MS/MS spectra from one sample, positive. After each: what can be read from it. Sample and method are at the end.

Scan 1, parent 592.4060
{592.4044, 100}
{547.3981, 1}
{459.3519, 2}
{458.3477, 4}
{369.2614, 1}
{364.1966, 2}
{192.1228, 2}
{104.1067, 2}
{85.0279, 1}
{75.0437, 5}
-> Low-mass fragments fit 104.1067 C5H14NO+, 85.0279 C4H5O2+, 75.0437 C3H7O2+. Observed at 9.4 min.

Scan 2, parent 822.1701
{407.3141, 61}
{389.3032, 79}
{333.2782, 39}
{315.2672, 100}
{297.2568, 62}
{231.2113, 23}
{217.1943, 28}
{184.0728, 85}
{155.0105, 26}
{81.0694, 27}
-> Low-mass fragments fit 81.0694 C6H9+. Observed at 9.0 min.

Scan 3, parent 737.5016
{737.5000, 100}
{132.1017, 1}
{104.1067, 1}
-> Best ion formula, uncertain: C36H74NaO13+. Another ion of the same compound would help confirm this. Observed at 9.0 min.

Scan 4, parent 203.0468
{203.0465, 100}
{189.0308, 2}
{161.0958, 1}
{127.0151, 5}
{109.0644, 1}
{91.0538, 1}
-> Ranked ion formulas (unconfirmed): C8H12O4P+ 0.69. Top candidate: [M+H]+ of C8H11O4P. If C8H12O4P+: main product ions: 189.0308 C7H10O4P+, 127.0151 C2H8O4P+, 109.0644 C7H9O+, 91.0538 C7H7+. Observed at 8.8 min.

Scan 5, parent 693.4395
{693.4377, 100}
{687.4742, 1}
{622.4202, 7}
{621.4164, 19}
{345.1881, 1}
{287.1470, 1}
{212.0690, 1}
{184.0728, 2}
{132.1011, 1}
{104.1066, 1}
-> Best ion formula, uncertain: C33H66NaO13+. (p = 0.60). Observed at 8.7 min.
Peak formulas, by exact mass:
693.4377: C33H66NaO13+ precursor
345.1881: C15H30NaO7+
184.0728: C9H12O4+•
Possible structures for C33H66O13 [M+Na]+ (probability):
CCCCCCCCCCOCCOCCOCCOCCOCCOCCOCCOCCOCCOCCOCCC(=O)O, p=0.46
something else, p=0.54

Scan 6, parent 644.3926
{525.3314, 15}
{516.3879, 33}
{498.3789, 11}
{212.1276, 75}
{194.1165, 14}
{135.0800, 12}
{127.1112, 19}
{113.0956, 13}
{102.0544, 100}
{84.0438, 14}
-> Low-mass fragments fit 135.0800 C9H11O+, 127.1112 C8H15O+, 113.0956 C7H13O+, 102.0544 C4H8NO2+, 84.0438 C4H6NO+. Ranked ion formulas (unconfirmed): C33H59NO9P+ 0.40. Observed at 8.6 min.

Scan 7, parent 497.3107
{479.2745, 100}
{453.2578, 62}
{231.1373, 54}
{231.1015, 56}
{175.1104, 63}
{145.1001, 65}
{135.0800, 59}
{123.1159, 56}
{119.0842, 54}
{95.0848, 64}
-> Best ion formula, uncertain: C27H45O8+. (p = 0.77). Observed at 8.6 min.
Peak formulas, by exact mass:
231.1373: C15H19O2+
231.1015: C14H15O3+
175.1104: C12H15O+
145.1001: C11H13+
135.0800: C9H11O+
123.1159: C9H15+
119.0842: C9H11+
95.0848: C7H11+
Possible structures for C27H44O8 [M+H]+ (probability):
CC(C)(O)CCC(O)C(C)(O)C1CCC2(O)C3=CC(=O)C4(O)CC(O)C(O)CC4(C)C3CCC12C, p=0.21
CC(C)(O)CCC(O)C(C)(O)C1CCC2(O)C3=CC(=O)C4CC(O)C(O)CC4(C)C3(O)CCC12C, p=0.06
muristerone a, CC(C)CCC(O)C(C)(O)C1CCC2(O)C3=CC(=O)C4(O)CC(O)C(O)CC4(C)C3C(O)CC12C, p=0.04
something else, p=0.69

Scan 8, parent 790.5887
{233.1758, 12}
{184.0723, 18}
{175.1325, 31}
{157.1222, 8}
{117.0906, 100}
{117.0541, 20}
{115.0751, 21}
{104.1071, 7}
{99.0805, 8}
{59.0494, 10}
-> Likely CC(O)COC(C)COC(C)COC(C)COC(C)COC(C)COC(C)COC(C)COC(C)COC(C)COC(C)COC(C)COC(C)CO (C39H80O14, [M+NH4]+). (p = 0.72). Observed at 9.4 min.
Peak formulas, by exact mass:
233.1758: C15H23NO+•
184.0723: C9H12O4+•
175.1325: C9H19O3+
157.1222: C9H17O2+
117.0906: C6H13O2+
117.0541: C5H9O3+
115.0751: C6H11O2+
99.0805: C6H11O+
59.0494: C3H7O+
Possible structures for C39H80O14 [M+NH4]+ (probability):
CC(O)COC(C)COC(C)COC(C)COC(C)COC(C)COC(C)COC(C)COC(C)COC(C)COC(C)COC(C)COC(C)CO, p=0.72
something else, p=0.28

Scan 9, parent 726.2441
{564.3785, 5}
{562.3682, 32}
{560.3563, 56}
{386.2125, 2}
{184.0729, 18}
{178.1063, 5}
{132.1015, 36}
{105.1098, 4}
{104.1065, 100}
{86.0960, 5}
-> Low-mass fragments fit 132.1015 C6H14NO2+, 104.1065 C5H14NO+. Observed at 9.1 min.

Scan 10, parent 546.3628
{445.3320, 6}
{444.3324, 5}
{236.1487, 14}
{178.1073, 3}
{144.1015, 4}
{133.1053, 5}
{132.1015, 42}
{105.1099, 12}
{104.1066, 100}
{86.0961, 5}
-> Ranked ion formulas (unconfirmed): C28H52NO9+ 0.50. If C28H52NO9+: fragment formulas: 236.1487 C10H22NO5+, 144.1015 C7H14NO2+, 132.1015 C6H14NO2+, 104.1066 C5H14NO+, 86.0961 C5H12N+. Observed at 8.9 min.

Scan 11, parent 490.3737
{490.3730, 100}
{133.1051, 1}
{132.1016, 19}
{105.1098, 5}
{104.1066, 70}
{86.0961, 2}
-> [M+H]+ of C26H51NO7; probably LDGCC 16:0, CCCCCCCCCCCCCCCC(=O)OCC(O)COC(OCC[N+](C)(C)C)C(=O)[O-] or a near isomer. (p = 0.84). Observed at 9.2 min.
Peak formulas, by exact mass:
490.3730: C26H52NO7+ precursor
132.1016: C6H14NO2+
104.1066: C5H14NO+
Possible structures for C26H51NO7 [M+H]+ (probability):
LDGCC 16:0, CCCCCCCCCCCCCCCC(=O)OCC(O)COC(OCC[N+](C)(C)C)C(=O)[O-], p=0.84
something else, p=0.16

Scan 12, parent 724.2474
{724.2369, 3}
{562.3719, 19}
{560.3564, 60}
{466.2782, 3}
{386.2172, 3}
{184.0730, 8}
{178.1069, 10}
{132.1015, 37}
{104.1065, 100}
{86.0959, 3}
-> Low-mass fragments fit 132.1015 C6H14NO2+, 104.1065 C5H14NO+. Observed at 9.0 min.

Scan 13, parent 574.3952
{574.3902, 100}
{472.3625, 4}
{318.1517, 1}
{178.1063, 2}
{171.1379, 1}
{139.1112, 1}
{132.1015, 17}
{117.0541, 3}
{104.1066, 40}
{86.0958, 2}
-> Ranked ion formulas (unconfirmed): C30H56NO9+ 0.70. If C30H56NO9+: fragments: 472.3625 C26H50NO6+, 132.1015 C6H14NO2+, 117.0541 C5H9O3+, 104.1066 C5H14NO+, 86.0958 C5H12N+. Observed at 9.4 min.

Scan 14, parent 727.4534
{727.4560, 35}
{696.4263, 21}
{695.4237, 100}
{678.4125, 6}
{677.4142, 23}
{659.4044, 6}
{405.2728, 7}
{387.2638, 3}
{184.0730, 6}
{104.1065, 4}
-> Losses from the precursor: CH4O to 695.4237. Ranked ion formulas (unconfirmed): C41H63N2O9+ 0.10. Observed at 8.6 min.

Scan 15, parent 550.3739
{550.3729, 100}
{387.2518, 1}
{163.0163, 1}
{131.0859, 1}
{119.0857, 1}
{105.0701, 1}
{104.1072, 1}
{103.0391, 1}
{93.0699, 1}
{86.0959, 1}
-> Best ion formula, uncertain: C31H52NO7+. (p = 0.73). Observed at 9.0 min.
Peak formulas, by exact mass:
550.3729: C31H52NO7+ precursor
387.2518: C24H35O4+
131.0859: C10H11+
119.0857: C9H11+
105.0701: C8H9+
104.1072: C5H14NO+
103.0391: C4H7O3+
93.0699: C7H9+
86.0959: C5H12N+

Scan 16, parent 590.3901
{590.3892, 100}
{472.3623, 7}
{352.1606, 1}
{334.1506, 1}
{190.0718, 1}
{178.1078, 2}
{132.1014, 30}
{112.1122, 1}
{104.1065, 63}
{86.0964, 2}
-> Low-mass fragments fit 132.1014 C6H14NO2+, 104.1065 C5H14NO+. Observed at 9.3 min.

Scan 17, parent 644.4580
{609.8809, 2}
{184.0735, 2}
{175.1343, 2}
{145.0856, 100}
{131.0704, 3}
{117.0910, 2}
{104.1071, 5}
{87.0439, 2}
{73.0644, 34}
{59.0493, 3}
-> C31H66NO12+; most likely C31H62O12 as [M+NH4]+. No structure assigned. (p = 0.72). Observed at 9.1 min.
Peak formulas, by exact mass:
145.0856: C7H13O3+
73.0644: C4H9O+

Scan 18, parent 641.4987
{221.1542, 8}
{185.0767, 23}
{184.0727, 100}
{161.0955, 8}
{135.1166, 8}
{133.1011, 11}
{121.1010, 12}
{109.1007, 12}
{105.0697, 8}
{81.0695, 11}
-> Low-mass fragments fit 135.1166 C10H15+, 133.1011 C10H13+, 121.1010 C9H13+, 109.1007 C8H13+, 105.0697 C8H9+, 81.0695 C6H9+. Observed at 9.1 min.

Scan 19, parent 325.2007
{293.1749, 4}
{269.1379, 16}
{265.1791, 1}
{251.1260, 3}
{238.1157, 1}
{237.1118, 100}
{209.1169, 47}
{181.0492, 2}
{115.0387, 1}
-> C18H29O5+; most likely C18H28O5 as [M+H]+. No structure assigned. (p = 0.82). Observed at 9.1 min.
Peak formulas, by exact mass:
269.1379: C14H21O5+ loss of C4H8
237.1118: C13H17O4+ loss of C5H12O
209.1169: C12H17O3+

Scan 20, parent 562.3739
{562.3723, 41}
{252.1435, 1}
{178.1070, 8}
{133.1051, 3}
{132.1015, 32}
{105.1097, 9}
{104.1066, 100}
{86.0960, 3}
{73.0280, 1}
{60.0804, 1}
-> [M+H]+ of C32H51NO7; a weak lead is LDGCC 22:6, CCC=CCC=CCC=CCC=CCC=CCC=CCCC(=O)OCC(O)COC(OCC[N+](C)(C)C)C(=O)[O-] or something close to it. (p = 0.65). Observed at 8.8 min.
Peak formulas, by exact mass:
562.3723: C32H52NO7+ precursor
178.1070: C7H16NO4+
132.1015: C6H14NO2+
104.1066: C5H14NO+
Possible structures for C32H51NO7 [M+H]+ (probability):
LDGCC 22:6, CCC=CCC=CCC=CCC=CCC=CCC=CCCC(=O)OCC(O)COC(OCC[N+](C)(C)C)C(=O)[O-], p=0.65
CCC=CCC=CCC=CCC=CCC=CCC=CCCC(=O)OC(CO)COC(OCC[N+](C)(C)C)C(=O)[O-] (in silico), p=0.03
something else, p=0.32

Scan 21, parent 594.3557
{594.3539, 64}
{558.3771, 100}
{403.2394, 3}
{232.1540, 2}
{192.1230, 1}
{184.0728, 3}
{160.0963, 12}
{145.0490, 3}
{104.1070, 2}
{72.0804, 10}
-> Losses from the precursor: HCl to 558.3771. Low-mass fragments fit 160.0963 C7H14NO3+, 72.0804 C4H10N+. Observed at 9.5 min.

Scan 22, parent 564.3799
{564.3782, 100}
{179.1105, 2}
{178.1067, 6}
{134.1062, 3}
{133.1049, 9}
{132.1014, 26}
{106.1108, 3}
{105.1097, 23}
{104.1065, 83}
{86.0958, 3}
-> [M+H]+ of C32H51NO7; a weak lead is LDGCC 22:6, CCC=CCC=CCC=CCC=CCC=CCC=CCCC(=O)OCC(O)COC(OCC[N+](C)(C)C)C(=O)[O-] or something close to it. What was isolated is the M+2 isotope of that ion. (p = 0.51). Observed at 8.9 min.

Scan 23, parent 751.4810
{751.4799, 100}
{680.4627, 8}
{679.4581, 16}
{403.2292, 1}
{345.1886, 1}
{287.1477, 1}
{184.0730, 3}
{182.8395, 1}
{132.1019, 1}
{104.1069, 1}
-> Best ion formula, uncertain: C44H68N2O6P+. A better scan would help confirm this. (p = 0.79). Observed at 9.0 min.
Peak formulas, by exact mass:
751.4799: C44H68N2O6P+ precursor
680.4627: C41H65N2O4P+•
679.4581: C41H64N2O4P+ loss of C3H4O2
184.0730: C5H15NO4P+
132.1019: C6H14NO2+
104.1069: C5H14NO+

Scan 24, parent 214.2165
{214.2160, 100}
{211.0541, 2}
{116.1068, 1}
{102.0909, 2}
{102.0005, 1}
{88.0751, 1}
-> C13H28NO+; most likely C13H27NO as [M+H]+. No structure assigned. Observed at 9.4 min.

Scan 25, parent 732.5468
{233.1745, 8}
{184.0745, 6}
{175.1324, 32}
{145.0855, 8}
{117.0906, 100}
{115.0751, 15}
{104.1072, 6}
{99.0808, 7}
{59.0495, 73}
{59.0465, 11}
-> Likely PPG (12), CC(O)COC(C)COC(C)COC(C)COC(C)COC(C)COC(C)COC(C)COC(C)COC(C)COC(C)COC(C)CO (C36H74O13, [M+NH4]+). Likely class: Organooxygen compounds. (p = 0.88). Observed at 9.0 min.
Peak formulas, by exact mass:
233.1745: C12H25O4+
184.0745: C12H10NO+
175.1324: C9H19O3+
145.0855: C7H13O3+
117.0906: C6H13O2+
115.0751: C6H11O2+
99.0808: C6H11O+
59.0495: C3H7O+
Possible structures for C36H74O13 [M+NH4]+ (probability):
PPG (12), CC(O)COC(C)COC(C)COC(C)COC(C)COC(C)COC(C)COC(C)COC(C)COC(C)COC(C)COC(C)CO, p=0.88
something else, p=0.12

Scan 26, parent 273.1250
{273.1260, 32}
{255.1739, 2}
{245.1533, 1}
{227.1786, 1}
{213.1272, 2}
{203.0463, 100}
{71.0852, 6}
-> Best ion formula, uncertain: C15H22KO2+. Another ion of the same compound would help confirm this. (p = 0.56). Observed at 8.8 min.
Peak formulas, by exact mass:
273.1260: C15H22KO2+ precursor
203.0463: C10H12KO2+ loss of C5H10
71.0852: C5H11+

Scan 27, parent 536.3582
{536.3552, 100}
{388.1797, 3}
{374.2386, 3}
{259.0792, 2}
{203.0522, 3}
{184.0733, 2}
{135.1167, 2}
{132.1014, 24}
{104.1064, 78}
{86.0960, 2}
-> [M+H]+ of C30H49NO7; a weak lead is LDGCC 20:5, CCC=CCC=CCC=CCC=CCC=CCCCC(=O)OCC(O)COC(OCC[N+](C)(C)C)C(=O)[O-] or something close to it. A better scan would help confirm this. (p = 0.52). Observed at 8.7 min.
Peak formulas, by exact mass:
536.3552: C30H50NO7+ precursor
132.1014: C6H14NO2+
104.1064: C5H14NO+

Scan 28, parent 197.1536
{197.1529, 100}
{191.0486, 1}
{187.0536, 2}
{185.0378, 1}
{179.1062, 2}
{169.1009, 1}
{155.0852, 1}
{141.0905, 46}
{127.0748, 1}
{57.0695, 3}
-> C12H21O2+; most likely C12H20O2 as [M+H]+. No structure assigned. (p = 0.90). Observed at 8.9 min.
Peak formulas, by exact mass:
197.1529: C12H21O2+ precursor
141.0905: C8H13O2+ loss of C4H8
57.0695: C4H9+

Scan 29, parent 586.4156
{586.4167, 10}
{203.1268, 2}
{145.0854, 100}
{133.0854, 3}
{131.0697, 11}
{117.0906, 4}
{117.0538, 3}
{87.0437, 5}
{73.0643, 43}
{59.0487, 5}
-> C28H60NO11+; most likely C28H56O11 as [M+NH4]+. No structure assigned. (p = 0.76). Observed at 8.8 min.
Peak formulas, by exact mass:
586.4167: C28H60NO11+ precursor
145.0854: C7H13O3+
131.0697: C6H11O3+
117.0906: C6H13O2+
87.0437: C4H7O2+
73.0643: C4H9O+
59.0487: C3H7O+

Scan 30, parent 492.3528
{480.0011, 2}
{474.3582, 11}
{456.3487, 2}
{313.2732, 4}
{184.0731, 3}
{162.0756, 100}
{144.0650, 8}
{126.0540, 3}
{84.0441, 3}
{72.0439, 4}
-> C25H50NO8+; most likely C25H49NO8 as [M+H]+. No structure assigned. (p = 0.90). Observed at 8.7 min.
Peak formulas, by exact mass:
313.2732: C19H37O3+
162.0756: C6H12NO4+
144.0650: C6H10NO3+
Possible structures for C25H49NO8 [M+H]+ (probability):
CCCCCCCCCCCCCCCC(=O)OCC(O)COC1OC(CO)C(O)C(O)C1N (in silico), p=0.19
something else, p=0.81

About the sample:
Source given for the study: environmental samples
Instrument: LTQ Orbitrap Elite
This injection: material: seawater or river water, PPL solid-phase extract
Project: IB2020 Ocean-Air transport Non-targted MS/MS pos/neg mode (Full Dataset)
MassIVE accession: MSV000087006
